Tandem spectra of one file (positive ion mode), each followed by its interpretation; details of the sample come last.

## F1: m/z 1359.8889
Ion at 107.086, int. 13 = C8H11+ / Ion at 123.081, int. 13 = C8H11O+ / Ion at 155.107, int. 10 = C9H15O2+ / Ion at 223.169, int. 27 / Ion at 263.200, int. 20 = C15H28NaO2+ / Ion at 495.329, int. 35 / Ion at 496.336, int. 13 = C35H44O2+• / Ion at 691.439, int. 90 / Ion at 692.441, int. 31 / Ion at 693.447, int. 10 / Ion at 887.552, int. 17 / Ion at 1075.654, int. 36 = C57H96NaO17+ / Ion at 1076.652, int. 24 / Ion at 1359.889, int. 999 = C74H128NaO20+ (precursor)
Best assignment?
Tentative composition C74H128NaO20+. Observed at 1135 s.

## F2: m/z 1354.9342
Ion at 95.050, int. 271 = C6H7O+ / Ion at 95.086, int. 276 = C7H11+ / Ion at 97.065, int. 378 = C6H9O+ / Ion at 107.086, int. 392 = C8H11+ / Ion at 123.081, int. 491 = C8H11O+ / Ion at 125.096, int. 328 = C8H13O+ / Ion at 133.101, int. 267 = C10H13+ / Ion at 147.117, int. 290 = C11H15+ / Ion at 149.133, int. 286 = C11H17+ / Ion at 155.107, int. 611 = C9H15O2+ / Ion at 183.138, int. 355 = C11H19O2+ / Ion at 191.143, int. 267 = C13H19O+ / Ion at 223.169, int. 999 / Ion at 263.200, int. 867
What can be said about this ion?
Tentative composition C74H132NO20+. Observed at 1137 s.

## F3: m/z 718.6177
Ion at 57.071, int. 824 = C4H9+ / Ion at 71.086, int. 999 = C5H11+ / Ion at 83.086, int. 408 = C6H11+ / Ion at 85.102, int. 756 = C6H13+ / Ion at 95.086, int. 505 = C7H11+ / Ion at 97.029, int. 706 = C5H5O2+ / Ion at 97.102, int. 423 = C7H13+ / Ion at 109.102, int. 599 = C8H13+ / Ion at 115.039, int. 499 = C5H7O3+ / Ion at 123.117, int. 340 = C9H15+ / Ion at 371.279, int. 353 = C21H39O5+ / Ion at 445.316, int. 525 / Ion at 551.539, int. 732 / Ion at 552.541, int. 362
Identity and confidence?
Tentative composition C41H84NO8+. Observed at 1142 s.

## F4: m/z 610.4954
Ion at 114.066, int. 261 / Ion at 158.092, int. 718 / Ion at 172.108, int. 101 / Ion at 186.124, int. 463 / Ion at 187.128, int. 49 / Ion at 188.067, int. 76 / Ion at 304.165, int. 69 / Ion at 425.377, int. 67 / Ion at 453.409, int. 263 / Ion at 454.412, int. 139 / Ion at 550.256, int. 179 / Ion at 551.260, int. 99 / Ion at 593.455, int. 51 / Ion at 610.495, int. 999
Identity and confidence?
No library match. No formula scored well. Fragments with one fitting formula: 172.108 C7H14N3O2+, 158.092 C6H12N3O2+, 114.066 C4H8N3O+. Observed at 1131 s.

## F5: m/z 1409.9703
Ion at 107.086, int. 307 = C8H11+ / Ion at 121.101, int. 192 = C9H13+ / Ion at 123.081, int. 458 = C8H11O+ / Ion at 125.096, int. 232 = C8H13O+ / Ion at 133.101, int. 202 = C10H13+ / Ion at 135.117, int. 194 = C10H15+ / Ion at 147.117, int. 277 = C11H15+ / Ion at 155.107, int. 319 = C9H15O2+ / Ion at 159.117, int. 245 = C12H15+ / Ion at 183.139, int. 350 = C11H19O2+ / Ion at 223.169, int. 999 / Ion at 224.172, int. 203 / Ion at 263.200, int. 373 / Ion at 717.453, int. 496
Identity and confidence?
Tentative composition C77H137N2O20+. This ion alone may not settle the call. Observed at 1140 s.

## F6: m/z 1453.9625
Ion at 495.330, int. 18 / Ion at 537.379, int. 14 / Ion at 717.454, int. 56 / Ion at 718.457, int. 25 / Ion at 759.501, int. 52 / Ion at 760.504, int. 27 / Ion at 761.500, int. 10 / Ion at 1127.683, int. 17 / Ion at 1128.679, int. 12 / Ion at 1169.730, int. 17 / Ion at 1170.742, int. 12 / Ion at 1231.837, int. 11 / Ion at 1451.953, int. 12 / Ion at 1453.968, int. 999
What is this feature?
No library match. No formula scored well. Observed at 1130 s.

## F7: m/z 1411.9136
Ion at 107.086, int. 37 = C8H11+ / Ion at 123.081, int. 38 = C8H11O+ / Ion at 145.102, int. 31 = C11H13+ / Ion at 147.117, int. 30 = C11H15+ / Ion at 155.107, int. 30 = C9H15O2+ / Ion at 183.139, int. 33 = C11H19O2+ / Ion at 223.169, int. 104 = C14H23O2+ / Ion at 263.201, int. 47 = C17H27O2+ / Ion at 709.560, int. 36 / Ion at 717.455, int. 98 / Ion at 718.463, int. 30 / Ion at 723.578, int. 32 / Ion at 1409.901, int. 100 / Ion at 1411.921, int. 999 = C78H132NaO20+ (precursor)
What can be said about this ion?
Tentative composition C78H132NaO20+. This ion alone may not settle the call. Observed at 1133 s.

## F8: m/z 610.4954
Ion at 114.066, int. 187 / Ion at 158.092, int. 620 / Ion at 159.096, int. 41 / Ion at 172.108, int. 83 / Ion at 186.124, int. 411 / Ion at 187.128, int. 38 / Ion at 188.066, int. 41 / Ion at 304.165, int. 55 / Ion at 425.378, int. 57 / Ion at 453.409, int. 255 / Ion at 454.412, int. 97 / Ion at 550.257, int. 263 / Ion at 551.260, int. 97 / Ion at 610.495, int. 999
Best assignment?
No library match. No formula scored well. Fragments with one fitting formula: 158.092 C6H12N3O2+, 114.066 C4H8N3O+. Observed at 1131 s.

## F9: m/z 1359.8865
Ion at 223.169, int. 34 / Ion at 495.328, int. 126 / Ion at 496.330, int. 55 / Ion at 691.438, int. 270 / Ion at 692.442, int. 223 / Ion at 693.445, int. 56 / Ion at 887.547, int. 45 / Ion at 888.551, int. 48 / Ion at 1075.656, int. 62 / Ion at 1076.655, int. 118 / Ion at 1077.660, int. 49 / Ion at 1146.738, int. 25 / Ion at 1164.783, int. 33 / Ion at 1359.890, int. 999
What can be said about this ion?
Tentative composition C74H128NaO20+. Observed at 1128 s.

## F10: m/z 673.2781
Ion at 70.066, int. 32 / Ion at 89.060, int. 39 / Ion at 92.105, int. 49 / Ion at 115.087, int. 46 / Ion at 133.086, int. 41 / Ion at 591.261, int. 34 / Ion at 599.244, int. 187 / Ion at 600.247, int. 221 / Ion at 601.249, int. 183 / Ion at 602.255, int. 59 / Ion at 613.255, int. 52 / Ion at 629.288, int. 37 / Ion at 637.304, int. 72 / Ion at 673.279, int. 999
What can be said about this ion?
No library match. No formula scored well. Precursor loses HCl to 637.304. Fragments with one fitting formula: 115.087 C5H11N2O+, 89.060 C4H9O2+, 70.066 C4H8N+. Observed at 1136 s.

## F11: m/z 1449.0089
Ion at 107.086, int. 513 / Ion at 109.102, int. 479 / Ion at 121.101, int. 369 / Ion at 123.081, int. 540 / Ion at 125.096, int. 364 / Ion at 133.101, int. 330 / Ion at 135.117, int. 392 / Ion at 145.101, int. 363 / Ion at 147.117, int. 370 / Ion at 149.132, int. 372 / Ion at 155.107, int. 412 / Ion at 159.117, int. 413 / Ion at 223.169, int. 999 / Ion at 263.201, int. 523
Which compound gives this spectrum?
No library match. No formula scored well. Fragments with one fitting formula: 147.117 C11H15+, 145.101 C11H13+, 135.117 C10H15+, 133.101 C10H13+, 121.101 C9H13+, 109.102 C8H13+, 107.086 C8H11+. Observed at 1128 s.

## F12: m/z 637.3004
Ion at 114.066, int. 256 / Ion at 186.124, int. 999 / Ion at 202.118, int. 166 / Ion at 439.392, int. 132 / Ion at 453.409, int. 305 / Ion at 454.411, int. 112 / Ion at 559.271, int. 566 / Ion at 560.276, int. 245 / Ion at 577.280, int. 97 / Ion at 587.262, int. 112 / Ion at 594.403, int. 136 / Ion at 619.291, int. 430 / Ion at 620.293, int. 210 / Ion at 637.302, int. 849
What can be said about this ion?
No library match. No formula scored well. Precursor loses H2O to 619.291. Fragments with one fitting formula: 114.066 C4H8N3O+. Observed at 1129 s.

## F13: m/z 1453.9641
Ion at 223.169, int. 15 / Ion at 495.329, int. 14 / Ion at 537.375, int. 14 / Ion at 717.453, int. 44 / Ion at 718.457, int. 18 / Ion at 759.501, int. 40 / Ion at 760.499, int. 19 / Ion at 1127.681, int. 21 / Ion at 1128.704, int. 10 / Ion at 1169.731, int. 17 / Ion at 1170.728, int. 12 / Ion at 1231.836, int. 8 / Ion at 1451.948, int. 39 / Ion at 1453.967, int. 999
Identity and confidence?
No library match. No formula scored well. Observed at 1133 s.

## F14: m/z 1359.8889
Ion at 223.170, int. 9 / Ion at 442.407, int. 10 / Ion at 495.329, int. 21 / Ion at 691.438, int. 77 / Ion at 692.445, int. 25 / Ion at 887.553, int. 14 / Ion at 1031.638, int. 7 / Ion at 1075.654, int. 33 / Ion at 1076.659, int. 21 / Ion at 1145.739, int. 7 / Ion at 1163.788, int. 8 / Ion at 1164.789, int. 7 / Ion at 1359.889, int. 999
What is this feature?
Tentative composition C74H128NaO20+. Observed at 1134 s.

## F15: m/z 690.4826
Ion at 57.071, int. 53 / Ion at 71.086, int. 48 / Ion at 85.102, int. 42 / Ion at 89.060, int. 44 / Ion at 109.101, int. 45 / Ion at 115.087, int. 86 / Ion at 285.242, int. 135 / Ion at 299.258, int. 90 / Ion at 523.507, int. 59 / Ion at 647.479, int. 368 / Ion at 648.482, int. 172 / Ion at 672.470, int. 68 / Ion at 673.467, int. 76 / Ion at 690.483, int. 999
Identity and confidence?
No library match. No formula scored well. Precursor loses HNCO to 647.479. Fragments with one fitting formula: 115.087 C5H11N2O+, 109.101 C8H13+, 89.060 C4H9O2+, 85.102 C6H13+, 71.086 C5H11+, 57.071 C4H9+. Observed at 1129 s.

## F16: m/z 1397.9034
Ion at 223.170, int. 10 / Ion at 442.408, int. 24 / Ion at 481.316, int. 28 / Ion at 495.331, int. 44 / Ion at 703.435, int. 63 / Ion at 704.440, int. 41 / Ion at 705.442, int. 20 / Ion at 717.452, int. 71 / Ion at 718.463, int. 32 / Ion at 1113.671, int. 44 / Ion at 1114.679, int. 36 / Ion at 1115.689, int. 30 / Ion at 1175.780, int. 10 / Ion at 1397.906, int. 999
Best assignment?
C77H130NaO20+; most likely C77H130O20 as [M+Na]+. No structure assigned. Observed at 1135 s.

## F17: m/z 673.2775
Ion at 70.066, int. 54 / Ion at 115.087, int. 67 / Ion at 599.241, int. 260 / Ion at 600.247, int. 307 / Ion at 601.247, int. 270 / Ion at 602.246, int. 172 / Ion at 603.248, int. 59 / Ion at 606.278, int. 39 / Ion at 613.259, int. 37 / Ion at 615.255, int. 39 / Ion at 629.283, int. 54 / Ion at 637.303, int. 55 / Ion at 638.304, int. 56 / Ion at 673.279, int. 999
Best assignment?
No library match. No formula scored well. Precursor loses HCl to 637.303, C2H4O2 to 613.259. Fragments with one fitting formula: 115.087 C5H11N2O+, 70.066 C4H8N+. Observed at 1130 s.

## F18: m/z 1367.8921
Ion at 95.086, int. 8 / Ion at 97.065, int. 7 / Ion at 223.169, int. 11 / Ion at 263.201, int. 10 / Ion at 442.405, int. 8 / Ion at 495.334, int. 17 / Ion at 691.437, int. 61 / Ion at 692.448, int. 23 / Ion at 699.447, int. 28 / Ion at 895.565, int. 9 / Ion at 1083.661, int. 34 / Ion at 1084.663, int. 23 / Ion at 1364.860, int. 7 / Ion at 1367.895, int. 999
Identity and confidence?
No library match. No formula scored well. Fragments with one fitting formula: 97.065 C6H9O+, 95.086 C7H11+. Observed at 1139 s.

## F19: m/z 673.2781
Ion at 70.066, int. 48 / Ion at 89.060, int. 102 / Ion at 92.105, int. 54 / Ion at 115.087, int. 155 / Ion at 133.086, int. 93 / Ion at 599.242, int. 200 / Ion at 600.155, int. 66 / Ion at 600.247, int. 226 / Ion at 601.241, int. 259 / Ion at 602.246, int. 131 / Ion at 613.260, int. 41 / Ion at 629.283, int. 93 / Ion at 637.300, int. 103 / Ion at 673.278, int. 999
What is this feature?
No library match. No formula scored well. Precursor loses C2H4O2 to 613.260. Fragments with one fitting formula: 115.087 C5H11N2O+, 89.060 C4H9O2+, 70.066 C4H8N+. Observed at 1139 s.

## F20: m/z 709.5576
Ion at 58.070, int. 13 / Ion at 59.050, int. 15 = C3H7O+ / Ion at 73.029, int. 218 = C3H5O2+ / Ion at 81.071, int. 27 = C6H9+ / Ion at 83.086, int. 16 = C6H11+ / Ion at 95.086, int. 21 = C7H11+ / Ion at 97.102, int. 15 = C7H13+ / Ion at 123.117, int. 20 = C9H15+ / Ion at 177.129, int. 19 = C12H17O+ / Ion at 439.322, int. 17 / Ion at 707.607, int. 148 / Ion at 709.558, int. 999 = C40H78NaO8+ (precursor)
What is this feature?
C40H78NaO8+; most likely C40H78O8 as [M+Na]+. No structure assigned. This ion alone may not settle the call. Observed at 1142 s.

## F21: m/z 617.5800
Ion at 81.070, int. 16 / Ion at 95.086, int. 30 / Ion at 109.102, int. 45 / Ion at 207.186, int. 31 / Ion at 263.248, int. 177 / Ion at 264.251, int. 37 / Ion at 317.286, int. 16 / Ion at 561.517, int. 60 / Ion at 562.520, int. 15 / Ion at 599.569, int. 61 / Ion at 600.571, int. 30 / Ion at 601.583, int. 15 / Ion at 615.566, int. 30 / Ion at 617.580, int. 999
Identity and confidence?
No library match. No formula scored well. Fragments with one fitting formula: 109.102 C8H13+, 95.086 C7H11+, 81.070 C6H9+. Observed at 1132 s.

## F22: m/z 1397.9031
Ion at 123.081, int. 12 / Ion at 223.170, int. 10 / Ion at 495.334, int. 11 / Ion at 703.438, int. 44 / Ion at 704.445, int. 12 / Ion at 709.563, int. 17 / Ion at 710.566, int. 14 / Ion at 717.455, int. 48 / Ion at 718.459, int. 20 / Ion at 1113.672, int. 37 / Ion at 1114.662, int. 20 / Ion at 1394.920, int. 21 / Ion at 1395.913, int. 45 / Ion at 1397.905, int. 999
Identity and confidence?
Tentative composition C77H130NaO20+. This scan alone may not settle the call. Observed at 1133 s.

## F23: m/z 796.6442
Ion at 73.029, int. 38 / Ion at 395.367, int. 59 = C29H47+ / Ion at 411.362, int. 39 / Ion at 413.378, int. 306 / Ion at 414.381, int. 83 / Ion at 442.404, int. 999 / Ion at 443.407, int. 370 / Ion at 444.410, int. 42
Best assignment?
Tentative composition C50H86NO6+. This scan alone may not settle the call. Observed at 1134 s.

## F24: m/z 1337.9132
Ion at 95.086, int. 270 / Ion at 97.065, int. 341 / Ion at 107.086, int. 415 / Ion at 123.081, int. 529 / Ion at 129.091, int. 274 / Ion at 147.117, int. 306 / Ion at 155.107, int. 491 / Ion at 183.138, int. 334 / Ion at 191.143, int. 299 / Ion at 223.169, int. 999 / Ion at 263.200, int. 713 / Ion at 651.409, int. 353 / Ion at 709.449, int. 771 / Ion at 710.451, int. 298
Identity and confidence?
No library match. No formula scored well. Fragments with one fitting formula: 147.117 C11H15+, 129.091 C7H13O2+, 107.086 C8H11+, 97.065 C6H9O+, 95.086 C7H11+. Observed at 1128 s.

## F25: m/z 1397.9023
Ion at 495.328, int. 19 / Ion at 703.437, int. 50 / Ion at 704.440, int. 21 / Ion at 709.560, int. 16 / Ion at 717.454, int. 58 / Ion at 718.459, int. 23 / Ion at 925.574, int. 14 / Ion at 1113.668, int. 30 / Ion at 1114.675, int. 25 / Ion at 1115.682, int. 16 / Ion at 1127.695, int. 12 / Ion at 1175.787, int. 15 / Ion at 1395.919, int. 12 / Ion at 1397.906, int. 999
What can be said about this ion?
C77H130NaO20+; most likely C77H130O20 as [M+Na]+. No structure assigned. Observed at 1131 s.

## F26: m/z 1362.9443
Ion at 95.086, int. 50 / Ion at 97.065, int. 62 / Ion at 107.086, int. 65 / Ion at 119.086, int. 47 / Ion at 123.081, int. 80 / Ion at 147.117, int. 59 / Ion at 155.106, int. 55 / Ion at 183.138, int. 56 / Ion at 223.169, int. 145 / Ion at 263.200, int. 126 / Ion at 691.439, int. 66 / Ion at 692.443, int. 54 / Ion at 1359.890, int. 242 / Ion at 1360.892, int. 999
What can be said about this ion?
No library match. No formula scored well. Fragments with one fitting formula: 147.117 C11H15+, 107.086 C8H11+, 97.065 C6H9O+. Observed at 1138 s.

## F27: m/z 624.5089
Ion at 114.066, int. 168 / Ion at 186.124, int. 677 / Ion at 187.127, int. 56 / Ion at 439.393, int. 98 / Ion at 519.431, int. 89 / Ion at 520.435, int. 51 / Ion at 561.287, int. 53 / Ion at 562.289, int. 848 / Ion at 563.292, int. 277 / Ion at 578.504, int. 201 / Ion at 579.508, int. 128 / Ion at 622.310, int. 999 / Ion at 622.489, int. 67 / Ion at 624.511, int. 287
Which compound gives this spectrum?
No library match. No formula scored well. Precursor loses CH2O2 to 578.504. Fragments with one fitting formula: 114.066 C4H8N3O+. Observed at 1137 s.

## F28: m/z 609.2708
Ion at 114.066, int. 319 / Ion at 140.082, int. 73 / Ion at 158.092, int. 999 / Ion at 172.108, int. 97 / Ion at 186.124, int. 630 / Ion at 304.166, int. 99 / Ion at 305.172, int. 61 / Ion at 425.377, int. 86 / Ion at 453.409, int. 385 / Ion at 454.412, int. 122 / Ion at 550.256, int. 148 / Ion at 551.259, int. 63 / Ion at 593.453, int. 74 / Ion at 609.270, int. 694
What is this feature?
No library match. No formula scored well. Fragments with one fitting formula: 172.108 C7H14N3O2+, 158.092 C6H12N3O2+, 140.082 C6H10N3O+, 114.066 C4H8N3O+. Observed at 1132 s.

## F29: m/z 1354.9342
Ion at 95.050, int. 269 = C6H7O+ / Ion at 95.086, int. 258 = C7H11+ / Ion at 97.065, int. 312 = C6H9O+ / Ion at 107.086, int. 343 = C8H11+ / Ion at 123.081, int. 446 = C8H11O+ / Ion at 125.096, int. 256 = C8H13O+ / Ion at 135.117, int. 274 = C10H15+ / Ion at 147.117, int. 321 = C11H15+ / Ion at 155.107, int. 558 = C9H15O2+ / Ion at 183.138, int. 301 = C11H19O2+ / Ion at 191.143, int. 264 = C13H19O+ / Ion at 223.169, int. 999 / Ion at 263.200, int. 856 = C17H27O2+ / Ion at 267.232, int. 271 = C17H31O2+
What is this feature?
Tentative composition C74H132NO20+. Observed at 1137 s.

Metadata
Organism or sample type: Theonella swinhoei
MS platform: Q Exactive
Preparation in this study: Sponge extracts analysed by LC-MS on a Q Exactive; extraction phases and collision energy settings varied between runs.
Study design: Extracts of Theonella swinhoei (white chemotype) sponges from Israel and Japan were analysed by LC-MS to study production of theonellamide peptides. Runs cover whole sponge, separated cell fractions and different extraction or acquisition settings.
Sample: material: sponge tissue
Project: Theonella swinhoei (white chemotype)
